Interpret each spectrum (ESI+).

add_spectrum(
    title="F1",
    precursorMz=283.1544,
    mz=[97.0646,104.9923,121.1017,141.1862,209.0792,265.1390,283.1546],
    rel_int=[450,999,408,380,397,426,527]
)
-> Composition C15H23O5+; not identified further. Possibly formed in the source. Much of the strong signal is not assigned to this ion. The spectrum may be mixed. Retention time: 30.0 min. Collision energy 30.

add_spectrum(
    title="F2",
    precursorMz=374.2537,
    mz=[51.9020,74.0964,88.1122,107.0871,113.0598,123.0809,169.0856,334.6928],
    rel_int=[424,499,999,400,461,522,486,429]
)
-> Best ion formula, uncertain: C19H36NO6+. This scan alone may not settle the call. Confidence 0.87. The spectrum may be mixed. Retention time: 30.0 min. Collision energy 30.
Peak formulas, by exact mass: 169.0856 C9H13O3+; 123.0809 C8H11O+; 113.0598 C6H9O2+; 88.1122 C5H14N+; 74.0964 C4H12N+

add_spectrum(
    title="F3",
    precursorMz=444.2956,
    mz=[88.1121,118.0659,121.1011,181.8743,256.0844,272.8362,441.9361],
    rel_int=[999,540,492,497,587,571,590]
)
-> Best ion formula, uncertain: C23H42NO7+. This scan alone may not settle the call. Much of the strong signal is not assigned to this ion. The spectrum may be mixed. Retention time: 30.0 min. Collision energy 30.

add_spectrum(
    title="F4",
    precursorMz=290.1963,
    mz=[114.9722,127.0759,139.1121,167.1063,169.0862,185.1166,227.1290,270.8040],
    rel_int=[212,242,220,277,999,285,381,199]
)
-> Best ion formula, uncertain: C14H28NO5+. This scan alone may not settle the call. Much of the strong signal is not assigned to this ion. The spectrum may be mixed. Retention time: 29.9 min. Collision energy 30.

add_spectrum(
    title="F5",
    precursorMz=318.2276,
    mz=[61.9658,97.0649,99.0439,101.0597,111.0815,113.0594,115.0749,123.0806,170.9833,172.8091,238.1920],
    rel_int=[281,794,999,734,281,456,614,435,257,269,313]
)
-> Best ion formula, uncertain: C16H32NO5+. Confidence 0.83. The spectrum may be mixed. Retention time: 29.9 min. Collision energy 30.
Peak formulas, by exact mass: 123.0806 C8H11O+; 115.0749 C6H11O2+; 113.0594 C6H9O2+; 101.0597 C5H9O2+; 99.0439 C5H7O2+; 97.0649 C6H9O+

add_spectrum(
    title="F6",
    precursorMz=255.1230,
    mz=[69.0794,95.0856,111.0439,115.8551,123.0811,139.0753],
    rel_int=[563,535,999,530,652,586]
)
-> Composition C13H19O5+; not identified further. This scan alone may not settle the call. Confidence 0.92. The spectrum may be mixed. Retention time: 29.9 min. Collision energy 30.
Peak formulas, by exact mass: 139.0753 C8H11O2+; 123.0811 C8H11O+; 111.0439 C6H7O2+; 95.0856 C7H11+

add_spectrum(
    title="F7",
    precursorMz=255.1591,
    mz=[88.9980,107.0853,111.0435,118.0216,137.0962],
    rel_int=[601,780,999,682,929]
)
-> Best ion formula, uncertain: C14H23O4+. Confidence 0.85. The spectrum may be mixed. Retention time: 30.0 min. Collision energy 30.
Peak formulas, by exact mass: 137.0962 C9H13O+; 111.0435 C6H7O2+; 107.0853 C8H11+

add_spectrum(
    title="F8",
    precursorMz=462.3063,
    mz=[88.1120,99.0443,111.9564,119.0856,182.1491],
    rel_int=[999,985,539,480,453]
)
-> Best ion formula, uncertain: C23H44NO8+. This ion alone may not settle the call. Confidence 0.67. The spectrum may be mixed. Retention time: 30.0 min. Collision energy 30.
Peak formulas, by exact mass: 119.0856 C9H11+; 99.0443 C5H7O2+; 88.1120 C5H14N+

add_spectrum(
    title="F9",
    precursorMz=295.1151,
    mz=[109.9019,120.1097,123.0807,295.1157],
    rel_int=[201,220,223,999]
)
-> Composition C13H20NaO6+; not identified further. This ion alone may not settle the call. The spectrum may be mixed. Retention time: 30.0 min. Collision energy 30.

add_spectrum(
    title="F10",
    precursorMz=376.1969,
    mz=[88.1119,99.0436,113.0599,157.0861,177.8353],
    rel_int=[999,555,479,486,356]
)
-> Best ion formula, uncertain: C17H30NO8+. This scan alone may not settle the call. Confidence 0.84. The spectrum may be mixed. Retention time: 30.0 min. Collision energy 30.
Peak formulas, by exact mass: 157.0861 C8H13O3+; 113.0599 C6H9O2+; 99.0436 C5H7O2+

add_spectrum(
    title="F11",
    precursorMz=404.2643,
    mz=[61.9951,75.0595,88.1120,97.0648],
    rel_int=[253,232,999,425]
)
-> Best ion formula, uncertain: C20H38NO7+. This scan alone may not settle the call. Confidence 0.86. Retention time: 30.0 min. Collision energy 30.
Peak formulas, by exact mass: 97.0648 C6H9O+; 88.1120 C5H14N+

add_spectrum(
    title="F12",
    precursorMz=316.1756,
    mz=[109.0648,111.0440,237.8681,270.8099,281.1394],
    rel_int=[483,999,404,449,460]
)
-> Best ion formula, uncertain: C15H26NO6+. Confidence 0.64. The spectrum may be mixed. Retention time: 30.0 min. Collision energy 30.
Peak formulas, by exact mass: 111.0440 C6H7O2+; 109.0648 C7H9O+

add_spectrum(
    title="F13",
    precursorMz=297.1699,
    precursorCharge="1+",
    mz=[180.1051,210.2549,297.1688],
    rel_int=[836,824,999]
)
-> Best ion formula, uncertain: C16H25O5+. This ion alone may not settle the call. The spectrum may be mixed. Retention time: 29.9 min. Collision energy 30.

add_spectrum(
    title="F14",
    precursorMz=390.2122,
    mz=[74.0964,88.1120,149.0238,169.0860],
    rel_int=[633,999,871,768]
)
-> Best ion formula, uncertain: C18H32NO8+. Confidence 0.59. The spectrum may be mixed. Retention time: 29.9 min. Collision energy 30.
Peak formulas, by exact mass: 169.0860 C9H13O3+; 149.0238 C8H5O3+; 88.1120 C5H14N+; 74.0964 C4H12N+

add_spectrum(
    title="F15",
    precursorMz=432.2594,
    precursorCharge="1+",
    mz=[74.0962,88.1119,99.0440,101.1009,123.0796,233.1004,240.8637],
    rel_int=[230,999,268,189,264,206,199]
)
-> Best ion formula, uncertain: C21H38NO8+. This scan alone may not settle the call. Confidence 0.77. The spectrum may be mixed. Retention time: 30.0 min. Collision energy 30.
Peak formulas, by exact mass: 123.0796 C8H11O+; 99.0440 C5H7O2+; 88.1119 C5H14N+; 74.0962 C4H12N+

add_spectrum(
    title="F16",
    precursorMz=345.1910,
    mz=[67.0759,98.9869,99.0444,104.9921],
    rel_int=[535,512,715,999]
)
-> Best ion formula, uncertain: C17H29O7+. This ion alone may not settle the call. Much of the strong signal is not assigned to this ion. The spectrum may be mixed. Retention time: 29.9 min. Collision energy 30.

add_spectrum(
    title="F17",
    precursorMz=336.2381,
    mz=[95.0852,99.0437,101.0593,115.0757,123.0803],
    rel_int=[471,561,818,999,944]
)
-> Best ion formula, uncertain: C16H34NO6+. This scan alone may not settle the call. Confidence 0.86. The spectrum may be mixed. Retention time: 30.0 min. Collision energy 30.
Peak formulas, by exact mass: 123.0803 C8H11O+; 115.0757 C6H11O2+; 101.0593 C5H9O2+; 99.0437 C5H7O2+; 95.0852 C7H11+

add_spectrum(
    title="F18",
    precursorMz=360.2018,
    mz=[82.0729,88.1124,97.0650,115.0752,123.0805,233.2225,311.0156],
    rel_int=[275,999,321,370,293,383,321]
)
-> Best ion formula, uncertain: C17H30NO7+. This scan alone may not settle the call. Confidence 0.83. The spectrum may be mixed. Retention time: 29.9 min. Collision energy 30.
Peak formulas, by exact mass: 123.0805 C8H11O+; 115.0752 C6H11O2+; 97.0650 C6H9O+; 88.1124 C5H14N+

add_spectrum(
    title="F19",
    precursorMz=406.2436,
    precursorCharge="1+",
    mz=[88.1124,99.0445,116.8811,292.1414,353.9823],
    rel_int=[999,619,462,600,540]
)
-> Best ion formula, uncertain: C19H36NO8+. This scan alone may not settle the call. Confidence 0.75. Retention time: 30.0 min. Collision energy 30.
Peak formulas, by exact mass: 99.0445 C5H7O2+

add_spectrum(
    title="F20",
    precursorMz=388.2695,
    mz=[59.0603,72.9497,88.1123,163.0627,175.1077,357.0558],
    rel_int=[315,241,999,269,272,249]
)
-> Composition C20H38NO6+; not identified further. This scan alone may not settle the call. Confidence 0.91. The spectrum may be mixed. Retention time: 30.0 min. Collision energy 30.
Peak formulas, by exact mass: 163.0627 C9H9NO2+•; 88.1123 C5H14N+

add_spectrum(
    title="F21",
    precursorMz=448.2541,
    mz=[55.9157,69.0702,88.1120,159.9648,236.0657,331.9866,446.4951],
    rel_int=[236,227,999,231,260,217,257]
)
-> Fragments with one fitting formula: 88.1120 C5H14N+, 69.0702 C5H9+. The spectrum may be mixed. Retention time: 29.9 min. Collision energy 30.

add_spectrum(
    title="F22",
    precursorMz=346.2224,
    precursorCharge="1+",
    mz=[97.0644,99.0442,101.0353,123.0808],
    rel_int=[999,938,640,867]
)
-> Best ion formula, uncertain: C17H32NO6+. Confidence 0.85. Retention time: 30.0 min. Collision energy 30.
Peak formulas, by exact mass: 123.0808 C8H11O+; 99.0442 C5H7O2+; 97.0644 C6H9O+

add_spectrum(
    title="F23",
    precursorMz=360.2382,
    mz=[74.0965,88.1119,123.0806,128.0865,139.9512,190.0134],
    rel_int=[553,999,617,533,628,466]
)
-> Best ion formula, uncertain: C18H34NO6+. This scan alone may not settle the call. Confidence 0.78. The spectrum may be mixed. Retention time: 30.0 min. Collision energy 30.
Peak formulas, by exact mass: 123.0806 C8H11O+; 88.1119 C5H14N+; 74.0965 C4H12N+

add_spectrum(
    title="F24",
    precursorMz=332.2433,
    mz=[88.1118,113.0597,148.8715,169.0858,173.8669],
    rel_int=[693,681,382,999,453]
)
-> Best ion formula, uncertain: C17H34NO5+. This scan alone may not settle the call. Confidence 0.79. The spectrum may be mixed. Retention time: 29.9 min. Collision energy 30.
Peak formulas, by exact mass: 169.0858 C9H13O3+; 113.0597 C6H9O2+; 88.1118 C5H14N+

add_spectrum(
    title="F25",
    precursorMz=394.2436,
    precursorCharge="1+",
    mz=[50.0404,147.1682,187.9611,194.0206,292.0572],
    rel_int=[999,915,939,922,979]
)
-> Best ion formula, uncertain: C18H36NO8+. This ion alone may not settle the call. Much of the strong signal is not assigned to this ion. Retention time: 30.0 min. Collision energy 30.

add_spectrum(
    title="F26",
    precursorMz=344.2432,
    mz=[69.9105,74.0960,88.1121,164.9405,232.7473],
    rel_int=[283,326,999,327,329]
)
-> Best ion formula, uncertain: C18H34NO5+. Confidence 0.58. The spectrum may be mixed. Retention time: 29.9 min. Collision energy 30.
Peak formulas, by exact mass: 88.1121 C5H14N+; 74.0960 C4H12N+

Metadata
Organism or sample type: Caenorhabditis elegans
MS platform: Thermo Orbitrap ID-X Tribrid
This injection: method: positive mode lipidomics, C18; medium: NGM plates with OP50, 51 mM NaCl; genotype: osm-8(dr170) ptr-23(dr180) double mutant; time: day 1 adult; material: whole worms (day 1 adults); sample source: C.Elegans tissue
Title: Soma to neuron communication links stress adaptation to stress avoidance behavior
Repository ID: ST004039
